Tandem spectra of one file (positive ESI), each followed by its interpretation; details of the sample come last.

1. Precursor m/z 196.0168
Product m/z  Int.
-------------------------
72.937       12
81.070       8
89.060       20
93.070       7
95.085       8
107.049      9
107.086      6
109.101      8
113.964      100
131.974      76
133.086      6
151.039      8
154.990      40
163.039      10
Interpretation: Likely iron adduct ion: FeC6H10N3O+. Eluted at 312 s.

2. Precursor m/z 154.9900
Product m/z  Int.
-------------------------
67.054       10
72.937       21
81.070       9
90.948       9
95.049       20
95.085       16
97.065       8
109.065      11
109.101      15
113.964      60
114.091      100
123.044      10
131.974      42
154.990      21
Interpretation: Likely iron adduct ion: FeC4H7N2O+. This scan alone may not settle the call. Eluted at 316 s.

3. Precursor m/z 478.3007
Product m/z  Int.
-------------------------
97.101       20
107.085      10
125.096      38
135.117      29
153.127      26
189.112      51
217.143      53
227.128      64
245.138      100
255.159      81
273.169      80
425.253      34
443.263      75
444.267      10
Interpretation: Neutral losses: H2O + NH3 to 443.263. Ion formula probably C23H44NO9+. Eluted at 317 s.

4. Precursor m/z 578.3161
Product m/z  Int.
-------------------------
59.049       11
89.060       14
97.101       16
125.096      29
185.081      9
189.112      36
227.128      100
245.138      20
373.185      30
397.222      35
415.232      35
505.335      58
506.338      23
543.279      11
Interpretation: Neutral losses: H2O + NH3 to 543.279. Ion formula probably C27H48NO12+. Eluted at 317 s.

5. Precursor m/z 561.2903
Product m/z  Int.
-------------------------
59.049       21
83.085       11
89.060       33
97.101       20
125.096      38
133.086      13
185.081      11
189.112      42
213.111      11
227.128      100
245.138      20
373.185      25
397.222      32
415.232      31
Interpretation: Neutral losses: C6H10O4 to 415.232. Ion formula probably C27H45O12+. Eluted at 318 s.

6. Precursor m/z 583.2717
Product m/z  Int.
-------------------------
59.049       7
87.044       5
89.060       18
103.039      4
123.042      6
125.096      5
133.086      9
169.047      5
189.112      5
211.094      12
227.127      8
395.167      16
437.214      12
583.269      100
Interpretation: Neutral losses: C6H10O4 to 437.214. Ion formula probably C27H44NaO12+. Another ion of the same compound would help confirm this. Eluted at 318 s.

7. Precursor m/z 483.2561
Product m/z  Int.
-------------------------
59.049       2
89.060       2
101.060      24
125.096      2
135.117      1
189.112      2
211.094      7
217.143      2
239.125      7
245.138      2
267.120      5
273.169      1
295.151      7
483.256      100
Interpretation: Likely formula C23H40O9 ([M+Na]+, ion C23H40NaO9+). Eluted at 318 s.

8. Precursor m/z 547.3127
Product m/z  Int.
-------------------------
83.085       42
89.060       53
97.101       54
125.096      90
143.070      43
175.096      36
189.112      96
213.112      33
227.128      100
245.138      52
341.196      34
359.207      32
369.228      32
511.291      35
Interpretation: Neutral losses: 2 H2O to 511.291. Ion formula probably C27H47O11+. Eluted at 318 s.

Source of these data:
Source given for the study: built environment
Mass spectrometer: Q Exactive
This injection: method: C18 positive ESI Q Exactive Plus; extract: 50% ethanol; material: leather surface swab; surface location: couch_Rarmrest; setting: research building
Data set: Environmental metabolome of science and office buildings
